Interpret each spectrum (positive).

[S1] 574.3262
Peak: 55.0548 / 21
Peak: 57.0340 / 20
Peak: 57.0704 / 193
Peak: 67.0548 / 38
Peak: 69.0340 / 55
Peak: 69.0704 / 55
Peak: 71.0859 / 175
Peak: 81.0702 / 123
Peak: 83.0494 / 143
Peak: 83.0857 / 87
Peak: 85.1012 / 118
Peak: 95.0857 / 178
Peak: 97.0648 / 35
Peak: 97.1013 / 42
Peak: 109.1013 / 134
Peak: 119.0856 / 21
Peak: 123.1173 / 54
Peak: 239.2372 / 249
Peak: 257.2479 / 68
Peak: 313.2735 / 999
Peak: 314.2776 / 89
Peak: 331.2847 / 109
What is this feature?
A weak lead: SQMG 16:0, C25H48O11S, [M+NH4]+. It comes off at 4.4 min.
Peak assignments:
  m/z 57.0704 C4H9+
  m/z 69.0340 C4H5O+
  m/z 69.0704 C5H9+
  m/z 71.0859 C5H11+
  m/z 81.0702 C6H9+
  m/z 83.0494 C5H7O+
  m/z 83.0857 C6H11+
  m/z 85.1012 C6H13+
  m/z 95.0857 C7H11+
  m/z 97.1013 C7H13+
  m/z 109.1013 C8H13+
  m/z 123.1173 C9H15+
  m/z 239.2372 C16H31O+
  m/z 257.2479 C16H33O2+
  m/z 313.2735 C19H37O3+
  m/z 331.2847 C19H39O4+

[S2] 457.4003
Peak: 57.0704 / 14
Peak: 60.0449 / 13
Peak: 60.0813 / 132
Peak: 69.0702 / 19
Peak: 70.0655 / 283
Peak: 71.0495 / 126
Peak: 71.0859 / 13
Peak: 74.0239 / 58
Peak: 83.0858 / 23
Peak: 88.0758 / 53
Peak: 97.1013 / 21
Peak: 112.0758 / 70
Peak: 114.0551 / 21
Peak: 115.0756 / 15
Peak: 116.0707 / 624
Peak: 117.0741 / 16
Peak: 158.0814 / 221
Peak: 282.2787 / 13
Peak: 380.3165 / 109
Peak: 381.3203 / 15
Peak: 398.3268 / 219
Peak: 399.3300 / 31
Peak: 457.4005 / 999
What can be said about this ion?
Precursor loses C3H9N to 398.3268. By mass alone: 116.0707 C5H10NO2+, 88.0758 C4H10NO+, 74.0239 C2H4NO2+, 70.0655 C4H8N+, 60.0813 C3H10N+. Possible markers: 70.0655 (proline immonium). Tentative formulas, best first: C26H53N2O4+ 0.38. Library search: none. It comes off at 4.3 min.

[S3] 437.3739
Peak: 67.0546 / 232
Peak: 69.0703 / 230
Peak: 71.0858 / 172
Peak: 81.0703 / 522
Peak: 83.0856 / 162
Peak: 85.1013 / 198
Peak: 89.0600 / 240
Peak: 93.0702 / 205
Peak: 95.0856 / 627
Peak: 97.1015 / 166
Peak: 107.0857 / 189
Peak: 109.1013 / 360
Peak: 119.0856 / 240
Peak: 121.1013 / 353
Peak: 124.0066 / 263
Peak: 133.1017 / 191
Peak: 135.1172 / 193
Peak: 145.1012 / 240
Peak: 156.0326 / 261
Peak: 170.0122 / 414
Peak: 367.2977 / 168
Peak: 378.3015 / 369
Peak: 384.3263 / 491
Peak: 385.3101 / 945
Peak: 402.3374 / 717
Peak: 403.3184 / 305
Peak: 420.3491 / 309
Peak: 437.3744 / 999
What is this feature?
Precursor loses NH3 to 420.3491, H2O + NH3 to 402.3374, C3H9N to 378.3015. By mass alone: 145.1012 C11H13+, 135.1172 C10H15+, 133.1017 C10H13+, 121.1013 C9H13+, 119.0856 C9H11+, 109.1013 C8H13+, 107.0857 C8H11+, 97.1015 C7H13+, 95.0856 C7H11+, 93.0702 C7H9+, 89.0600 C4H9O2+, 85.1013 C6H13+, 83.0856 C6H11+, 81.0703 C6H9+, 71.0858 C5H11+, 69.0703 C5H9+, 67.0546 C5H7+. Possible markers: 89.0600 (polyethylene glycol unit). Formula: undetermined. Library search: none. It comes off at 4.4 min.

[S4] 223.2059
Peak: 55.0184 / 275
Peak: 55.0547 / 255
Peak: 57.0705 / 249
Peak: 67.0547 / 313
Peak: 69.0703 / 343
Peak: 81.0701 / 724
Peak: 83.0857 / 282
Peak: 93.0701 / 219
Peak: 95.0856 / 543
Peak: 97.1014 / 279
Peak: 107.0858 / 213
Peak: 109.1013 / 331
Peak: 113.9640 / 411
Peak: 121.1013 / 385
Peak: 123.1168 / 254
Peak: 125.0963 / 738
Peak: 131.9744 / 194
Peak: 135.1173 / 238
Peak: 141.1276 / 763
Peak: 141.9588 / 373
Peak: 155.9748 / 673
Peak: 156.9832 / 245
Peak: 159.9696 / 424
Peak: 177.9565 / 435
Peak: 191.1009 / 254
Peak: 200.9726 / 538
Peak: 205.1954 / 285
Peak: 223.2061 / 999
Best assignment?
Ion C15H27O+, likely [M+H]+ of C15H26O; structure open. It comes off at 4.3 min.
Peak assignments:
  m/z 55.0184 C3H3O+ loss of C12H24
  m/z 55.0547 C4H7+ loss of C11H20O
  m/z 57.0705 C4H9+ loss of C11H18O
  m/z 67.0547 C5H7+ loss of C10H20O
  m/z 69.0703 C5H9+ loss of C10H18O
  m/z 81.0701 C6H9+ loss of C9H18O
  m/z 83.0857 C6H11+ loss of C9H16O
  m/z 93.0701 C7H9+ loss of C8H18O
  m/z 95.0856 C7H11+ loss of C8H16O
  m/z 97.1014 C7H13+ loss of C8H14O
  m/z 107.0858 C8H11+ loss of C7H16O
  m/z 109.1013 C8H13+ loss of C7H14O
  m/z 121.1013 C9H13+ loss of C6H14O
  m/z 123.1168 C9H15+ loss of C6H12O
  m/z 125.0963 C8H13O+ loss of C7H14
  m/z 135.1173 C10H15+ loss of C5H12O
  m/z 141.1276 C9H17O+ loss of C6H10
  m/z 205.1954 C15H25+ loss of H2O
  m/z 223.2061 C15H27O+ precursor

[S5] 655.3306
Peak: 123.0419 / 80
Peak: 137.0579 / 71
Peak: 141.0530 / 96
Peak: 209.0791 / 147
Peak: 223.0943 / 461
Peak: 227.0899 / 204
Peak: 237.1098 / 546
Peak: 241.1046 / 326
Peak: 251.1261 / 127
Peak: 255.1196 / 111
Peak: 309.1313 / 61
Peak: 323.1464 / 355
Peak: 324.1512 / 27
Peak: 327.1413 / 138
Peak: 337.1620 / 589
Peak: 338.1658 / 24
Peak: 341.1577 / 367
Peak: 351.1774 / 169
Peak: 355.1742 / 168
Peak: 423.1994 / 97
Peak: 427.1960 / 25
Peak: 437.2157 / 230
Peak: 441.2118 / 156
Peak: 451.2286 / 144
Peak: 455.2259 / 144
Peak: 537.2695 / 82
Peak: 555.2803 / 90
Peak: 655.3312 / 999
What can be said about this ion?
[M+Na]+ of C31H52O13; best candidate, uncertain: COC(=O)C(OC(=O)C(OC(=O)C(OC(=O)C(OC(=O)C(OC(=O)C(O)C(C)C)C(C)C)C(C)C)C(C)C)C(C)C)C(C)C. Class: Carboxylic acids and derivatives. It comes off at 4.3 min.
Peak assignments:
  m/z 123.0419 C5H8NaO2+
  m/z 137.0579 C6H10NaO2+
  m/z 141.0530 C5H10NaO3+
  m/z 209.0791 C9H14NaO4+
  m/z 223.0943 C10H16NaO4+
  m/z 227.0899 C9H16NaO5+
  m/z 237.1098 C11H18NaO4+
  m/z 241.1046 C10H18NaO5+
  m/z 251.1261 C12H20NaO4+
  m/z 255.1196 C11H20NaO5+
  m/z 309.1313 C14H22NaO6+
  m/z 323.1464 C15H24NaO6+
  m/z 327.1413 C14H24NaO7+
  m/z 337.1620 C16H26NaO6+
  m/z 351.1774 C17H28NaO6+
  m/z 451.2286 C22H36NaO8+
  m/z 655.3312 C31H52NaO13+ precursor
Ranked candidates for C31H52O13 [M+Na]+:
  COC(=O)C(OC(=O)C(OC(=O)C(OC(=O)C(OC(=O)C(OC(=O)C(O)C(C)C)C(C)C)C(C)C)C(C)C)C(C)C)C(C)C (60%)
  none of these (40%)

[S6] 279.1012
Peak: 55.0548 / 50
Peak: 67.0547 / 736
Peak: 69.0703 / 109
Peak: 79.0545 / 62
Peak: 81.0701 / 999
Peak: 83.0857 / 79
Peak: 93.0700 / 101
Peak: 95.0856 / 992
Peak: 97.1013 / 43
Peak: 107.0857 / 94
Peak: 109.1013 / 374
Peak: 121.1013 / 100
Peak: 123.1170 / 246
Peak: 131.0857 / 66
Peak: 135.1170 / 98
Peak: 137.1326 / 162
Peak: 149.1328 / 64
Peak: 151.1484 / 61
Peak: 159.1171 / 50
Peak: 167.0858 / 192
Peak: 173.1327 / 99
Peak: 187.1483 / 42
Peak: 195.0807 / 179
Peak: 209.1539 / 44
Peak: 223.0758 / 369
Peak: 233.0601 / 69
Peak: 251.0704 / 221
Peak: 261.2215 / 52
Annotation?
Best ion formula, uncertain: C18H15O3+. It comes off at 4.4 min.
Peak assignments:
  m/z 55.0548 C4H7+
  m/z 67.0547 C5H7+
  m/z 79.0545 C6H7+
  m/z 81.0701 C6H9+ loss of C12H6O3
  m/z 93.0700 C7H9+ loss of C11H6O3
  m/z 131.0857 C10H11+ loss of C8H4O3
  m/z 167.0858 C13H11+ loss of C5H4O3
  m/z 195.0807 C14H11O+ loss of C4H4O2
  m/z 223.0758 C15H11O2+ loss of C3H4O
  m/z 233.0601 C16H9O2+ loss of C2H6O
  m/z 251.0704 C16H11O3+ loss of C2H4

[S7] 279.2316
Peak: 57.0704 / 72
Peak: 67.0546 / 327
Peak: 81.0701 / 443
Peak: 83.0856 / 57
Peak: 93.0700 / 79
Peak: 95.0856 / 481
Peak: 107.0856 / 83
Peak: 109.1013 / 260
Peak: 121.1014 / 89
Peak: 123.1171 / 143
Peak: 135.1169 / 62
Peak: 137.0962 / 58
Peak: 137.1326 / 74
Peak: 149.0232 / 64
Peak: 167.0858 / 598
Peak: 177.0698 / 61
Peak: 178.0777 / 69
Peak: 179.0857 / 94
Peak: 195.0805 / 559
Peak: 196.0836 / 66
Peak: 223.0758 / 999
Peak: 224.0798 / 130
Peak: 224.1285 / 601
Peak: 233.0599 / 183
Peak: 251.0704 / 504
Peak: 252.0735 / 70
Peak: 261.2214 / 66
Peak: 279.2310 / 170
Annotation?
Ion formula C18H31O2+; adduct and structure open. This scan alone may not settle the call. Much of the strong signal is not assigned to this ion. It comes off at 4.3 min.

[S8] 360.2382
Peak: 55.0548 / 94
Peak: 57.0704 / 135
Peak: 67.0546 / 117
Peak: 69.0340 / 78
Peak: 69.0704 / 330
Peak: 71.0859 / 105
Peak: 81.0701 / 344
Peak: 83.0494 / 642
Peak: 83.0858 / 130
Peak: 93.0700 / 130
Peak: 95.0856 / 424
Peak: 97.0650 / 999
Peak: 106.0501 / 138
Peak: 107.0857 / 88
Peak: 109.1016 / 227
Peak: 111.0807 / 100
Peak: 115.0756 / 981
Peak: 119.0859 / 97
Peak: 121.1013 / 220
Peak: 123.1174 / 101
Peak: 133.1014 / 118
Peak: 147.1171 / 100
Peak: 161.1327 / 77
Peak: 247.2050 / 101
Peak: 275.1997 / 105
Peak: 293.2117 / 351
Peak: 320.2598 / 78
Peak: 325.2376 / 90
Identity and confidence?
Ion C18H34NO6+, likely [M+NH4]+ of C18H30O6; structure open. It comes off at 4.3 min.
Peak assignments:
  m/z 55.0548 C4H7+
  m/z 57.0704 C4H9+
  m/z 67.0546 C5H7+
  m/z 69.0340 C4H5O+
  m/z 69.0704 C5H9+
  m/z 71.0859 C5H11+
  m/z 81.0701 C6H9+
  m/z 83.0494 C5H7O+
  m/z 83.0858 C6H11+
  m/z 93.0700 C7H9+
  m/z 95.0856 C7H11+
  m/z 97.0650 C6H9O+
  m/z 107.0857 C8H11+
  m/z 109.1016 C8H13+
  m/z 111.0807 C7H11O+
  m/z 115.0756 C6H11O2+
  m/z 119.0859 C9H11+
  m/z 121.1013 C9H13+
  m/z 123.1174 C9H15+
  m/z 133.1014 C10H13+
  m/z 147.1171 C11H15+
  m/z 161.1327 C12H17+ loss of C6H17NO6
  m/z 247.2050 C17H27O+ loss of CH7NO5
Ranked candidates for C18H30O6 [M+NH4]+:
  7,8,15,16,23,24-hexaoxatrispiro[5.2.59.2.517.26]tetracosane, C1CCC2(CC1)OOC1(CCCCC1)OOC1(CCCCC1)OO2 (15%)
  none of these (85%)

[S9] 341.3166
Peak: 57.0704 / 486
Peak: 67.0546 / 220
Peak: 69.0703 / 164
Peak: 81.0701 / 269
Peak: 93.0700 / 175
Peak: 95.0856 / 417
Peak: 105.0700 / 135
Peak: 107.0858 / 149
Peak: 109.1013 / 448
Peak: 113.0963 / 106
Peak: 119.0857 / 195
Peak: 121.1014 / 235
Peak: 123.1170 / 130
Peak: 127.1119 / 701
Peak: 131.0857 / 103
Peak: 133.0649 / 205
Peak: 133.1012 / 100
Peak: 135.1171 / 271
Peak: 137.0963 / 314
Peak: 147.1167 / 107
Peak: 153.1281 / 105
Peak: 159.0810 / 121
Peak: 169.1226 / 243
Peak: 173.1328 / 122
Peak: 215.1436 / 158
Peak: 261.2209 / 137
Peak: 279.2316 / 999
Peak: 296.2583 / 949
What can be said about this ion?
Best ion formula, uncertain: C20H41N2O2+. It comes off at 4.3 min.
Peak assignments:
  m/z 57.0704 C4H9+
  m/z 67.0546 C5H7+
  m/z 69.0703 C5H9+
  m/z 81.0701 C6H9+
  m/z 93.0700 C7H9+
  m/z 95.0856 C7H11+
  m/z 105.0700 C8H9+
  m/z 107.0858 C8H11+
  m/z 109.1013 C8H13+
  m/z 113.0963 C7H13O+
  m/z 119.0857 C9H11+
  m/z 121.1014 C9H13+
  m/z 123.1170 C9H15+
  m/z 127.1119 C8H15O+
  m/z 131.0857 C10H11+
  m/z 133.0649 C9H9O+
  m/z 133.1012 C10H13+
  m/z 135.1171 C10H15+
  m/z 137.0963 C9H13O+
  m/z 147.1167 C11H15+ loss of C9H26N2O2
  m/z 153.1281 C10H17O+ loss of C10H24N2O
  m/z 169.1226 C10H17O2+ loss of C10H24N2
  m/z 173.1328 C13H17+ loss of C7H24N2O2
  m/z 296.2583 C18H34NO2+ loss of C2H7N

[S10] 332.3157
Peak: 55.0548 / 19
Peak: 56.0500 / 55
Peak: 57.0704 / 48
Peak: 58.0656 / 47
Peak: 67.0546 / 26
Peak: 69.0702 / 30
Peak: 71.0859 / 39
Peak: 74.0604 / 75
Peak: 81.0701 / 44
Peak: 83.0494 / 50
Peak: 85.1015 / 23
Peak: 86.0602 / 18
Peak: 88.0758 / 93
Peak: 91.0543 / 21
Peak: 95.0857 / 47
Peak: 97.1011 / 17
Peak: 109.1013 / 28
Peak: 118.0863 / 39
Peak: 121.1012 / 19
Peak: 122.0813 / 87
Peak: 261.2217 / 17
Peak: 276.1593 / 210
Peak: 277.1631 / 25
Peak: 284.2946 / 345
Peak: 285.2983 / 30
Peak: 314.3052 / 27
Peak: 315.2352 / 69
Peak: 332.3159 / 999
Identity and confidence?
Best ion formula, uncertain: C19H42NO3+. It comes off at 4.2 min.
Peak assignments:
  m/z 55.0548 C4H7+
  m/z 56.0500 C3H6N+
  m/z 57.0704 C4H9+
  m/z 58.0656 C3H8N+
  m/z 67.0546 C5H7+
  m/z 69.0702 C5H9+
  m/z 71.0859 C5H11+
  m/z 74.0604 C3H8NO+
  m/z 81.0701 C6H9+
  m/z 83.0494 C5H7O+
  m/z 85.1015 C6H13+
  m/z 86.0602 C4H8NO+
  m/z 88.0758 C4H10NO+
  m/z 91.0543 C7H7+
  m/z 95.0857 C7H11+
  m/z 97.1011 C7H13+
  m/z 109.1013 C8H13+
  m/z 118.0863 C5H12NO2+
  m/z 121.1012 C9H13+
  m/z 122.0813 C4H12NO3+
  m/z 284.2946 C18H38NO+ loss of CH4O2
  m/z 314.3052 C19H40NO2+ loss of H2O
  m/z 332.3159 C19H42NO3+ precursor

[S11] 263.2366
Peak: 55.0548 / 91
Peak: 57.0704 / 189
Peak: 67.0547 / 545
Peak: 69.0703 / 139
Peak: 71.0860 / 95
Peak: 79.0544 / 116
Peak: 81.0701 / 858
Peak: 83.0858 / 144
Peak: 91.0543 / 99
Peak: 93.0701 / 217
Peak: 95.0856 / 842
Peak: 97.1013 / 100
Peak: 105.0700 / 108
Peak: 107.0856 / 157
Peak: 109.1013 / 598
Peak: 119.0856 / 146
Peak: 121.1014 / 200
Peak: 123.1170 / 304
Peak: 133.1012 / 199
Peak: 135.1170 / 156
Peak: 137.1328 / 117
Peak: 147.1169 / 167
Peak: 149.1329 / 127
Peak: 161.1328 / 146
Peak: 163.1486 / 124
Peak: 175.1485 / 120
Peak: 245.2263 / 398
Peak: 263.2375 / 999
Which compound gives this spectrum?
Ion formula C18H31O+; adduct and structure open. Class: Fatty Acyls. It comes off at 4.2 min.
Peak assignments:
  m/z 55.0548 C4H7+
  m/z 57.0704 C4H9+
  m/z 67.0547 C5H7+ loss of C13H24O
  m/z 69.0703 C5H9+ loss of C13H22O
  m/z 71.0860 C5H11+ loss of C13H20O
  m/z 79.0544 C6H7+ loss of C12H24O
  m/z 81.0701 C6H9+ loss of C12H22O
  m/z 83.0858 C6H11+ loss of C12H20O
  m/z 91.0543 C7H7+ loss of C11H24O
  m/z 93.0701 C7H9+ loss of C11H22O
  m/z 95.0856 C7H11+ loss of C11H20O
  m/z 97.1013 C7H13+ loss of C11H18O
  m/z 105.0700 C8H9+ loss of C10H22O
  m/z 107.0856 C8H11+ loss of C10H20O
  m/z 109.1013 C8H13+ loss of C10H18O
  m/z 119.0856 C9H11+ loss of C9H20O
  m/z 121.1014 C9H13+ loss of C9H18O
  m/z 123.1170 C9H15+ loss of C9H16O
  m/z 133.1012 C10H13+ loss of C8H18O
  m/z 135.1170 C10H15+ loss of C8H16O
  m/z 137.1328 C10H17+ loss of C8H14O
  m/z 147.1169 C11H15+ loss of C7H16O
  m/z 149.1329 C11H17+ loss of C7H14O
  m/z 161.1328 C12H17+ loss of C6H14O
  m/z 163.1486 C12H19+ loss of C6H12O
  m/z 175.1485 C13H19+ loss of C5H12O
  m/z 245.2263 C18H29+ loss of H2O
  m/z 263.2375 C18H31O+ precursor

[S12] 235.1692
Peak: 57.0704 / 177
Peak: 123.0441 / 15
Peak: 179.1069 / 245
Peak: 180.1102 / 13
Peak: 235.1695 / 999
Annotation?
[M+H]+ of C15H22O2; a weak lead is 3,5-Ditert-butyl-4-hydroxybenzaldehyde, CC(C)(C)c1cc(C=O)cc(C(C)(C)C)c1O or something close to it. It comes off at 4.4 min.
Peak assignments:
  m/z 57.0704 C4H9+ loss of C11H14O2
  m/z 123.0441 C7H7O2+ loss of C8H16
  m/z 179.1069 C11H15O2+ loss of C4H8
  m/z 235.1695 C15H23O2+ precursor
Ranked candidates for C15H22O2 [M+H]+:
  3,5-Ditert-butyl-4-hydroxybenzaldehyde, CC(C)(C)c1cc(C=O)cc(C(C)(C)C)c1O (44%)
  3,5-Di-tert-butylsalicylaldehyde, CC(C)(C)c1cc(C=O)c(O)c(C(C)(C)C)c1 (6%)
  none of these (50%)

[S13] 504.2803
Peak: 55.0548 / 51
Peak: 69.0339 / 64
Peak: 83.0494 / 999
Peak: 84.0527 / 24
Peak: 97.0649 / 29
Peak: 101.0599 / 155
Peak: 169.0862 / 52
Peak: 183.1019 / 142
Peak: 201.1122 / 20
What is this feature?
Ion C24H42NO10+, likely [M+NH4]+ of C24H38O10; structure open. It comes off at 4.3 min.
Peak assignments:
  m/z 55.0548 C4H7+
  m/z 69.0339 C4H5O+
  m/z 83.0494 C5H7O+
  m/z 101.0599 C5H9O2+
  m/z 169.0862 C9H13O3+
  m/z 183.1019 C10H15O3+

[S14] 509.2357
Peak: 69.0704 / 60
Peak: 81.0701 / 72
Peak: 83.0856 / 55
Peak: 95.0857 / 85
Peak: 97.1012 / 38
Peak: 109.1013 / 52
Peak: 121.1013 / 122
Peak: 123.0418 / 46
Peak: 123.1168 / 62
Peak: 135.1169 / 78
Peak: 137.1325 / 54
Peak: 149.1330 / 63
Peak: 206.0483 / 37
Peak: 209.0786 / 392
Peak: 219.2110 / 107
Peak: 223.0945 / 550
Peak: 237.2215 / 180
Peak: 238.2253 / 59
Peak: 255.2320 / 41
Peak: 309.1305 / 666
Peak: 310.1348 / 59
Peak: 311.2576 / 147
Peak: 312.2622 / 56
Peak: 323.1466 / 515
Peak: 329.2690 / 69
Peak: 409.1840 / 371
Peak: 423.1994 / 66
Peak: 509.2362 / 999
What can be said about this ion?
Best ion formula, uncertain: C24H38NaO10+. This ion alone may not settle the call. It comes off at 4.3 min.
Peak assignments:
  m/z 69.0704 C5H9+
  m/z 81.0701 C6H9+
  m/z 83.0856 C6H11+
  m/z 95.0857 C7H11+
  m/z 97.1012 C7H13+
  m/z 109.1013 C8H13+
  m/z 121.1013 C9H13+
  m/z 123.0418 C5H8NaO2+
  m/z 123.1168 C9H15+
  m/z 135.1169 C10H15+
  m/z 137.1325 C10H17+
  m/z 149.1330 C11H17+
  m/z 209.0786 C9H14NaO4+
  m/z 219.2110 C16H27+
  m/z 223.0945 C10H16NaO4+
  m/z 237.2215 C16H29O+
  m/z 255.2320 C16H31O2+
  m/z 309.1305 C14H22NaO6+
  m/z 323.1466 C15H24NaO6+ loss of C9H14O4
  m/z 509.2362 C24H38NaO10+ precursor

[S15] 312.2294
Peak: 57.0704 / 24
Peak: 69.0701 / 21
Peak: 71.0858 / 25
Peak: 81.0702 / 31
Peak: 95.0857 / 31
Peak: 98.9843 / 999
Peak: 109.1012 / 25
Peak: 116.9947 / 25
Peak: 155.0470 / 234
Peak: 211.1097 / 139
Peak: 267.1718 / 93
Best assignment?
Ion C14H35NO4P+, likely [M+NH4]+ of C14H31O4P; structure open. Class: Organic phosphoric acids and derivatives. It comes off at 4.3 min.
Peak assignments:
  m/z 98.9843 H4O4P+
  m/z 155.0470 C4H12O4P+ loss of C10H23N
  m/z 211.1097 C8H20O4P+ loss of C6H15N
  m/z 267.1718 C12H28O4P+ loss of C2H7N
Ranked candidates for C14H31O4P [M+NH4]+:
  dibutyl hexyl phosphate, CCCCCCOP(=O)(OCCCC)OCCCC (11%)
  butyl ethyl octyl phosphate, CCCCCCCCOP(=O)(OCC)OCCCC (4%)
  none of these (85%)

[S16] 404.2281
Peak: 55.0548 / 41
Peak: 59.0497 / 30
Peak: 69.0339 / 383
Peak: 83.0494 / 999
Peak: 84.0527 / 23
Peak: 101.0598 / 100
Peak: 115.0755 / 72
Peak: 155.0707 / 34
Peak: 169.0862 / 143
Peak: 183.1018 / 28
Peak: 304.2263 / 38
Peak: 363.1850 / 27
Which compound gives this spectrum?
Ion C19H34NO8+, likely [M+NH4]+ of C19H30O8; structure open. It comes off at 4.2 min.
Peak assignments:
  m/z 55.0548 C4H7+
  m/z 69.0339 C4H5O+
  m/z 83.0494 C5H7O+
  m/z 101.0598 C5H9O2+
  m/z 115.0755 C6H11O2+
  m/z 169.0862 C9H13O3+

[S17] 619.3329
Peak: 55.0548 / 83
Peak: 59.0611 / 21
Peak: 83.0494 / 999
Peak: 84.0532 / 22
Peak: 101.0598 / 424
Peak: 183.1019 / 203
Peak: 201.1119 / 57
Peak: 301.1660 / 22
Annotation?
Best ion formula, uncertain: C30H51O13+. It comes off at 4.3 min.
Peak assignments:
  m/z 55.0548 C4H7+
  m/z 83.0494 C5H7O+
  m/z 101.0598 C5H9O2+
  m/z 183.1019 C10H15O3+
  m/z 201.1119 C10H17O4+

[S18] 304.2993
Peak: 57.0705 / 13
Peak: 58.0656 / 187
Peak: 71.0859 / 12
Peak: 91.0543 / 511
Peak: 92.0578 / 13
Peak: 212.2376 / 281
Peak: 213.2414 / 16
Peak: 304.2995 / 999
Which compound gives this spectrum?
Likely Benzododecinium, CCCCCCCCCCCC[N+](C)(C)Cc1ccccc1 or a close isomer (C21H38N, [M]+). Class: Benzene and substituted derivatives. It comes off at 4.3 min.
Peak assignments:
  m/z 58.0656 C3H8N+
  m/z 91.0543 C7H7+
  m/z 212.2376 C14H30N+ loss of C7H8
  m/z 304.2995 C21H38N+ precursor
Ranked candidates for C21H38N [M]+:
  Benzododecinium, CCCCCCCCCCCC[N+](C)(C)Cc1ccccc1 (70%)
  none of these (30%)

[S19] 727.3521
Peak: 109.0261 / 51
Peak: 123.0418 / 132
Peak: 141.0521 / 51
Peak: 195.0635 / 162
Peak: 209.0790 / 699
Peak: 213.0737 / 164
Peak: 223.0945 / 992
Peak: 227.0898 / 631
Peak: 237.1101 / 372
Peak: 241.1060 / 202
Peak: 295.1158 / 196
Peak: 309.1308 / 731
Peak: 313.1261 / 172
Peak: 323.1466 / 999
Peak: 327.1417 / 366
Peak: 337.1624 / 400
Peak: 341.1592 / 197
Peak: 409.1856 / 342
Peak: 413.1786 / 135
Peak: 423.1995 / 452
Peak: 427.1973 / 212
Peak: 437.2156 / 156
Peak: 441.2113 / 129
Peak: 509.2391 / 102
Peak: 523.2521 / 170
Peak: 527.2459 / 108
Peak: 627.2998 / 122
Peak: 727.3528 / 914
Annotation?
Ion C34H56NaO15+, likely [M+Na]+ of C34H56O15; structure open. This scan alone may not settle the call. It comes off at 4.3 min.
Peak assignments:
  m/z 109.0261 C4H6NaO2+
  m/z 123.0418 C5H8NaO2+
  m/z 141.0521 C5H10NaO3+
  m/z 195.0635 C8H12NaO4+
  m/z 209.0790 C9H14NaO4+
  m/z 213.0737 C8H14NaO5+
  m/z 223.0945 C10H16NaO4+
  m/z 227.0898 C9H16NaO5+
  m/z 237.1101 C11H18NaO4+
  m/z 295.1158 C13H20NaO6+
  m/z 309.1308 C14H22NaO6+
  m/z 313.1261 C13H22NaO7+
  m/z 323.1466 C15H24NaO6+
  m/z 327.1417 C14H24NaO7+
  m/z 337.1624 C16H26NaO6+
  m/z 427.1973 C21H31O9+
  m/z 727.3528 C34H56NaO15+ precursor

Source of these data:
Source given for the study: environmental samples
Instrument: Q Exactive
Preparation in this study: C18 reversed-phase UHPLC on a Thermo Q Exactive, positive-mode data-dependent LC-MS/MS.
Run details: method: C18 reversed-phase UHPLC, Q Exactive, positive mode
Study: EMP 500 Metabolomics
MassIVE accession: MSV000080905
